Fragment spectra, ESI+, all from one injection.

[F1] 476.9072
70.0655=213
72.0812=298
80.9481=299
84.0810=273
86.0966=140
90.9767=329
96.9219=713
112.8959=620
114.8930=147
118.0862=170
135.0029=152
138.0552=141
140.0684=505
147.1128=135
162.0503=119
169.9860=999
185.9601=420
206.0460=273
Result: Reads as inorganic or metal-containing ion. This scan alone may not settle the call. Confidence 0.78. RT 0.3 min.

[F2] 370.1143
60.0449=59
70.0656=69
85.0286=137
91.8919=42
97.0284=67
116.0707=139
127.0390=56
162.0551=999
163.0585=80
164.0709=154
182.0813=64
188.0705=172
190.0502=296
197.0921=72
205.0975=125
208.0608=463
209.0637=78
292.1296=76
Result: Neutral losses: C6H10O5 to 208.0608, C6H12O6 to 190.0502. C16H20NO9+; most likely C16H19NO9 as [M+H]+. No structure assigned. This scan alone may not settle the call. Confidence 0.88. RT 1.4 min.
Candidates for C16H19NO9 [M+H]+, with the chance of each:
  7-hydroxy-2-oxindole-3-acetic acid beta-glucoside, O=C(O)CC1C(=O)Nc2c(OC3OC(CO)C(O)C(O)C3O)cccc21: 12%
  other: 88%

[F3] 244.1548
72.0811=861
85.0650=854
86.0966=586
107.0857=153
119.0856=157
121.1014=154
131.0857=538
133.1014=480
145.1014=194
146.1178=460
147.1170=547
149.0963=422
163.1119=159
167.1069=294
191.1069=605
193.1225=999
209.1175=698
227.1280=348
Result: Neutral losses: NH3 to 227.1280, H2O + NH3 to 209.1175. Assigned ions: 209.1175 C12H17O3+, 191.1069 C12H15O2+, 147.1170 C11H15+, 133.1014 C10H13+, 131.0857 C10H11+, 85.0650 C5H9O+. Ion formula C12H22NO4+; adduct and structure open. Confidence 0.99. RT 2.4 min.

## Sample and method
Sample origin: Mus musculus
Mass spectrometer: Q Exactive
This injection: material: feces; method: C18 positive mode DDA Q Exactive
Study: Maternal Infant Mouse Antibiotics
Accession: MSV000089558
